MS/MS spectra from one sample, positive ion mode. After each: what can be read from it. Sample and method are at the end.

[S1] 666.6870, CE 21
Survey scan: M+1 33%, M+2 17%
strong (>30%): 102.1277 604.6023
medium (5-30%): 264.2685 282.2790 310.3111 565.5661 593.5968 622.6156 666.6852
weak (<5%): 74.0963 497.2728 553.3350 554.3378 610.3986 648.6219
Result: Ranked ion formulas (unconfirmed): C42H88N3O2+ (61% of fragment height). Observed at 530 s.

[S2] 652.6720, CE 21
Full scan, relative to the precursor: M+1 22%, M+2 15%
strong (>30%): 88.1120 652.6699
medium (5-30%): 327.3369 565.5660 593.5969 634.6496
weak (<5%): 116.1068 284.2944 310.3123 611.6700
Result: Ranked ion formulas (unconfirmed): C41H86N3O2+ (59% of fragment height). Observed at 530 s.

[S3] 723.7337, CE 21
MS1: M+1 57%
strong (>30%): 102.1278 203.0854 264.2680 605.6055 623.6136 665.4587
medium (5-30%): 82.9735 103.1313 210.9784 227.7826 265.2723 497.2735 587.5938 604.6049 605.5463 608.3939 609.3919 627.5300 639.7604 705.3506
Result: Main product ions: 264.2680 C18H34N+, 102.1278 C6H16N+. Best ion formula, uncertain: C46H95N2O3+. Observed at 531 s.

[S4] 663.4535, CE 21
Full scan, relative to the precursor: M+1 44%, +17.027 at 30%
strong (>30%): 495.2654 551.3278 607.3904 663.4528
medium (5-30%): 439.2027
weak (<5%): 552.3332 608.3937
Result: Precursor loses C4H8 to 607.3904. Fragment formulas: 551.3278 C34H48O4P+, 495.2654 C30H40O4P+. Likely Tris(2,4-di-tert-butylphenyl)phosphate, CC(C)(C)c1ccc(OP(=O)(Oc2ccc(C(C)(C)C)cc2C(C)(C)C)Oc2ccc(C(C)(C)C)cc2C(C)(C)C)c(C(C)(C)C)c1 (C42H63O4P, [M+H]+). Observed at 532 s.
Possible structures for C42H63O4P [M+H]+ (probability): Tris(2,4-di-tert-butylphenyl)phosphate, CC(C)(C)c1ccc(OP(=O)(Oc2ccc(C(C)(C)C)cc2C(C)(C)C)Oc2ccc(C(C)(C)C)cc2C(C)(C)C)c(C(C)(C)C)c1: 0.81; something else: 0.19

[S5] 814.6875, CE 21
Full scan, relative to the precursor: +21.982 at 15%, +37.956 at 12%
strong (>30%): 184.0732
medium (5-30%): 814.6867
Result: [M+H]+ of SM 42:2;O2, C47H93N2O6P. The selected precursor is its M+1 isotope peak. Observed at 532 s.

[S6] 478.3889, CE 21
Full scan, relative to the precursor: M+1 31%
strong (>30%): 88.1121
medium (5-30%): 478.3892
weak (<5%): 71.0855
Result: Peaks explained: 88.1121 C5H14N+, 71.0855 C5H11+. Best ion formula, uncertain: C29H52NO4+. Observed at 533 s.

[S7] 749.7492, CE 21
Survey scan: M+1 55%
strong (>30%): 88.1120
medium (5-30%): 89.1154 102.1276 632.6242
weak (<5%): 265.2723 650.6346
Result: Ranked ion formulas (unconfirmed): C48H97N2O3+ (45% of fragment height). Observed at 534 s.

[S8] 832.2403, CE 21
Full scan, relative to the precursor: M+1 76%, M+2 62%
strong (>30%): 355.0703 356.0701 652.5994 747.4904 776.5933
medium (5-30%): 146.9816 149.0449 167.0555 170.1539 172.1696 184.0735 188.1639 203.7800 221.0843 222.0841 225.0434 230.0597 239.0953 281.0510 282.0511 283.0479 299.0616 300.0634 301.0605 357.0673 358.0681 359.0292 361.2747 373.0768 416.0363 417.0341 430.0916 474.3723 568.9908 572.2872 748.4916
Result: Likely siloxane background ion. This scan alone may not settle the call. Observed at 534 s.

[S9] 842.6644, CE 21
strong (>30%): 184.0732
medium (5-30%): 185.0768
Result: Best ion formula, uncertain: C48H93NO8P+. Likely class: Glycerophospholipids. The spectrum may be mixed. Observed at 534 s.

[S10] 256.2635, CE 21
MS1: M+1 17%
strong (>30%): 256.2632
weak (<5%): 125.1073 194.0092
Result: Composition C16H34NO+; not identified further. May be an in-source fragment. Observed at 534 s.

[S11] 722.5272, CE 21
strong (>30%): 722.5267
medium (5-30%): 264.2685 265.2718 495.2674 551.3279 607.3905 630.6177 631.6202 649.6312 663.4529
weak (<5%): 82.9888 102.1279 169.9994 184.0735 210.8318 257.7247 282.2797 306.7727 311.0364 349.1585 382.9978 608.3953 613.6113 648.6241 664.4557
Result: Precursor loses C3H9N to 663.4529. Ranked ion formulas (unconfirmed): C45H73NO4P+ (54% of fragment height). The spectrum may be mixed. Observed at 535 s.

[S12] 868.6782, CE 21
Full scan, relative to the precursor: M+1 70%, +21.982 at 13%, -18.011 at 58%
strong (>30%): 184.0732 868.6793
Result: Likely the lipid PC 42:3 (C50H94NO8P, [M+H]+). Observed at 535 s.

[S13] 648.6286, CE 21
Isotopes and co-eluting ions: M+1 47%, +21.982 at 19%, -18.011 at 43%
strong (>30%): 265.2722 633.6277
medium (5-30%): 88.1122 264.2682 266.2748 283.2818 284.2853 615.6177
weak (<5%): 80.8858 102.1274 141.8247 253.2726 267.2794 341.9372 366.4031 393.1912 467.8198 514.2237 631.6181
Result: Fragment formulas: 264.2682 C18H34N+, 88.1122 C5H14N+. Composition C42H82NO3+; not identified further. Some main peaks are unassigned, so the spectrum may be mixed. Observed at 535 s.

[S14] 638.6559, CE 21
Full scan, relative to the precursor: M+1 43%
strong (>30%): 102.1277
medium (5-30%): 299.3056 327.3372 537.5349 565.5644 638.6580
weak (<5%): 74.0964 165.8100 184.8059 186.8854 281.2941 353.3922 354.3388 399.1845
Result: Ranked ion formulas (unconfirmed): C40H84N3O2+ (55% of fragment height). Observed at 535 s.

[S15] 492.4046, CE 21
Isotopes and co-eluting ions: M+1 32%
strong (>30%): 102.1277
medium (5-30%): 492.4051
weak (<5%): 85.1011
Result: Peaks explained: 102.1277 C6H16N+, 85.1011 C6H13+. Best ion formula, uncertain: C30H54NO4+. Observed at 535 s.

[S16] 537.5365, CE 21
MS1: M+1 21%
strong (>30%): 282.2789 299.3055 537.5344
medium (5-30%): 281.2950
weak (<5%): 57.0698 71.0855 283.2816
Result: Fragments: 299.3055 C18H39N2O+, 282.2789 C18H36NO+. [M+H]+ of C34H68N2O2; probably N-[2-(hexadecanoylamino)ethyl]hexadecanamide, CCCCCCCCCCCCCCCC(=O)NCCNC(=O)CCCCCCCCCCCCCCC or a near isomer. Likely class: Fatty Acyls. Observed at 536 s.
Possible structures for C34H68N2O2 [M+H]+ (probability): N-[2-(hexadecanoylamino)ethyl]hexadecanamide, CCCCCCCCCCCCCCCC(=O)NCCNC(=O)CCCCCCCCCCCCCCC: 0.72; 2-hexyl-N-[2-(2-hexyldecanoylamino)ethyl]decanamide, CCCCCCCCC(CCCCCC)C(=O)NCCNC(=O)C(CCCCCC)CCCCCCCC: 0.04; something else: 0.24

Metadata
Source: Homo sapiens; human cytomegalovirus
MS platform: Thermo Orbitrap Exploris 240
Sample metadata: time: 72 hours post infection; method: positive mode, reversed phase C18; strain: primary human foreskin fibroblasts (HFF); material: cultured primary fibroblast cells; treatment: HCMV infection with vehicle (water); chromatography: Reversed phase; Phenomenex Kinetex C18 (100 x 2.1mm,2.6um)
Study: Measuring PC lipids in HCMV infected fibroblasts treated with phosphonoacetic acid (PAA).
